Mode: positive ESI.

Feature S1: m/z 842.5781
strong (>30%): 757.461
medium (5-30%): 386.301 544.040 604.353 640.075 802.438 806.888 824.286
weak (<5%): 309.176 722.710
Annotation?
Ion formula probably C50H76N5O6+. Another ion of the same compound would help confirm this. Much of the strong signal is not assigned to this ion. RT 859 s.

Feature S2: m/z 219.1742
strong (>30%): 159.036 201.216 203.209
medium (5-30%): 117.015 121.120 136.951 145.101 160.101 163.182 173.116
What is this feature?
Ion formula probably C15H23O+. This scan alone may not settle the call. Much of the strong signal is not assigned to this ion. RT 861 s.

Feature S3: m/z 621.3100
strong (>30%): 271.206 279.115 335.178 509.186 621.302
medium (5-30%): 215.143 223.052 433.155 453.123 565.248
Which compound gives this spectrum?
Mass differences fit C4H8 to 565.248. Candidate ion formulas, none certain: C33H51O7P2+ (100% of fragment height). RT 868 s.

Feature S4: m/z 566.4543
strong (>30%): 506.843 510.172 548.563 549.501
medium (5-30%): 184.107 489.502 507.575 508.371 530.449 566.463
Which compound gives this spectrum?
Ion formula C30H65NO6P+; adduct and structure open. This scan alone may not settle the call. Much of the strong signal is not assigned to this ion. RT 886 s.

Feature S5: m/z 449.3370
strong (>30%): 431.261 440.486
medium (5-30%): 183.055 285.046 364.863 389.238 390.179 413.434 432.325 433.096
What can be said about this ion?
Ion formula probably C26H45N2O4+. This scan alone may not settle the call. Much of the strong signal is not assigned to this ion. RT 898 s.

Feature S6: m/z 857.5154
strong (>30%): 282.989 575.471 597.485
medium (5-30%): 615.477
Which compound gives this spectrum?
Ion formula C43H79NaO13P+; adduct and structure open. This scan alone may not settle the call. RT 909 s.

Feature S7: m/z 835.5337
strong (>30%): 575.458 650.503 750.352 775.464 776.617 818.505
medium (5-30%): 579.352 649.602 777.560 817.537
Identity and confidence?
Ion formula probably C48H76NaO10+. This scan alone may not settle the call. RT 911 s.

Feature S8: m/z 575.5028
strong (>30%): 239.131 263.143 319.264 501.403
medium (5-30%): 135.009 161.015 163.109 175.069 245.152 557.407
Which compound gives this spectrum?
Ion formula probably C37H67O4+. RT 913 s.

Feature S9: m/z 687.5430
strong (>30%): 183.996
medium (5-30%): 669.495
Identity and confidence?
Ion formula C38H76N2O6P+; adduct and structure open. This scan alone may not settle the call. RT 915 s.

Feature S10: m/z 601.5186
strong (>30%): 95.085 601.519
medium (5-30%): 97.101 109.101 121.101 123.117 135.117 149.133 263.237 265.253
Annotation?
Ion C39H69O4+, likely [M+H-H2O]+ of C39H70O5; structure open. (p = 0.84). RT 918 s.
Peaks: 601.519 C39H69O4+ precursor; 265.253 C18H33O+; 263.237 C18H31O+; 149.133 C11H17+; 135.117 C10H15+; 123.117 C9H15+; 121.101 C9H13+; 109.101 C8H13+; 97.101 C7H13+; 95.085 C7H11+

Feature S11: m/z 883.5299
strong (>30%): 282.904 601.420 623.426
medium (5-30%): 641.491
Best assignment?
Likely the lipid PI 36:3 (C45H81O13P, [M+Na]+). This scan alone may not settle the call. (p = 0.75). RT 922 s.
Peaks: 623.426 C30H65NaO9P+; 601.420 C31H63NaO7P+

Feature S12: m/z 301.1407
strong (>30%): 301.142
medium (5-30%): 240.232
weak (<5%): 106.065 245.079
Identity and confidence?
Ion formula probably C16H22NaO4+. RT 934 s.

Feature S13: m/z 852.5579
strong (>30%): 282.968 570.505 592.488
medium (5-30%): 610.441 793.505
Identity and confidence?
Ion formula probably C43H83NO13P+. Another ion of the same compound would help confirm this. RT 935 s.

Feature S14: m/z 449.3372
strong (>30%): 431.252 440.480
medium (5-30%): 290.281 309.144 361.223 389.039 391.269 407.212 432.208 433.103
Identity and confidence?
Ion formula probably C26H45N2O4+. This scan alone may not settle the call. Much of the strong signal is not assigned to this ion. RT 936 s.

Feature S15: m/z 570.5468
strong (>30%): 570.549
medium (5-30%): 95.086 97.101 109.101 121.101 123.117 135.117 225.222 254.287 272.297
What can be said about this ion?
By mass alone: 135.117 C10H15+, 123.117 C9H15+, 121.101 C9H13+, 109.101 C8H13+, 97.101 C7H13+, 95.086 C7H11+. RT 953 s.

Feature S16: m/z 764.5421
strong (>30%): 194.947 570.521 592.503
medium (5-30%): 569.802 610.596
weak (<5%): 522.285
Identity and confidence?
Ion formula probably C40H79NO10P+. This scan alone may not settle the call. RT 954 s.

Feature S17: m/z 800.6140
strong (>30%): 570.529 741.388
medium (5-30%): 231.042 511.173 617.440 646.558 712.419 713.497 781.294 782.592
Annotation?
Ion formula probably C45H87NO8P+. This scan alone may not settle the call. RT 956 s.

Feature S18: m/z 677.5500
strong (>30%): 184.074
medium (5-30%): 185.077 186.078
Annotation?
Likely inorganic or metal-containing ion. This scan alone may not settle the call. (p = 0.78). RT 961 s.

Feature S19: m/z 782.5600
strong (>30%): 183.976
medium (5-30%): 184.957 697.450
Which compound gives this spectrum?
Ion formula probably C44H79NO8P+. What was isolated is the M+2 isotope of that ion. RT 970 s.

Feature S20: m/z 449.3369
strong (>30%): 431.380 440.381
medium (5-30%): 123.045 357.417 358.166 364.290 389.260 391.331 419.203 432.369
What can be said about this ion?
By mass alone: 123.045 C7H7O2+. RT 971 s.

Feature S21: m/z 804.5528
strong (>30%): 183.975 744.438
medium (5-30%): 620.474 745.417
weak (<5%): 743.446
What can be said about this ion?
Ion formula probably C46H79NO8P+. RT 978 s.

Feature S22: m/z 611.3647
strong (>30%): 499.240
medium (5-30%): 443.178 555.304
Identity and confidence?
Ion formula probably C40H52O3P+. (p = 0.66). RT 990 s.
Peaks: 555.304 C36H44O3P+ loss of C4H8; 499.240 C32H36O3P+; 443.178 C28H28O3P+
Structure candidates for C40H51O3P [M+H]+, most likely first: CC(C)(C)c1ccc(OP(Oc2ccc(-c3ccccc3)cc2)Oc2ccc(C(C)(C)C)cc2C(C)(C)C)c(C(C)(C)C)c1 (in silico): 0.10; something else: 0.90

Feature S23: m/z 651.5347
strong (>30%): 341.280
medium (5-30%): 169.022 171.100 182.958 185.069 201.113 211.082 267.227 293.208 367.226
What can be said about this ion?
Ion formula C43H71O4+; adduct and structure open. This scan alone may not settle the call. Much of the strong signal is not assigned to this ion. RT 992 s.

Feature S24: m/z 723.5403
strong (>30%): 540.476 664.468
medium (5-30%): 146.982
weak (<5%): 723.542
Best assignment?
A weak lead: SM 34:2;O2, C39H77N2O6P, [M+Na]+. (p = 0.55). RT 994 s.
Peaks: 723.542 C39H77N2NaO6P+ precursor; 664.468 C36H68NNaO6P+ loss of C3H9N; 540.476 C34H63NNaO2+; 146.982 C2H5NaO4P+

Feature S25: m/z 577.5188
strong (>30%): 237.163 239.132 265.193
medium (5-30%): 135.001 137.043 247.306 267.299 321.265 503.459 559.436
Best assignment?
Ion formula C37H69O4+; adduct and structure open. This scan alone may not settle the call. RT 1007 s.

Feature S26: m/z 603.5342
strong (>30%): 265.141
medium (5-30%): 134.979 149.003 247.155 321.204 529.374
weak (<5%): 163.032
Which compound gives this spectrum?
Ion formula probably C39H71O4+. RT 1012 s.

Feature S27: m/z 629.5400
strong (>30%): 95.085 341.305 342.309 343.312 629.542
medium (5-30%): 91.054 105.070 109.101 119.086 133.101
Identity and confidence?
Ion formula probably C41H71O4+. What was isolated is the M+2 isotope of that ion. (p = 0.68). RT 1019 s.

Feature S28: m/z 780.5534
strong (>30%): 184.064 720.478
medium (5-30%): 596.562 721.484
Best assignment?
Ion formula probably C44H79NO8P+. (p = 0.72). RT 1029 s.
Peaks: 596.562 C37H74NO4+

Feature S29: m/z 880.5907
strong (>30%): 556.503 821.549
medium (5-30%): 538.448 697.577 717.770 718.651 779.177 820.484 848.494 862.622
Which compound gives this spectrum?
Ion formula probably C45H87NO13P+. This scan alone may not settle the call. RT 1034 s.

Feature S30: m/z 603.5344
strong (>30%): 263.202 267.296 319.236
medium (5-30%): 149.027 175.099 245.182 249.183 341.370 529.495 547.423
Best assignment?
Ion formula probably C39H71O4+. This scan alone may not settle the call. Much of the strong signal is not assigned to this ion. RT 1039 s.

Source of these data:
Organism or sample type: Homo sapiens
Instrument: LTQ Velos ETD
Study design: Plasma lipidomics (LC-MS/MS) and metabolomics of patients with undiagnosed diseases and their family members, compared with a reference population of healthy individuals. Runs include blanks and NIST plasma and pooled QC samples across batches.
Method: LC-MS/MS lipidomics, positive mode
Clinical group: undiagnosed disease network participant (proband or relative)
Material: blood plasma
Project: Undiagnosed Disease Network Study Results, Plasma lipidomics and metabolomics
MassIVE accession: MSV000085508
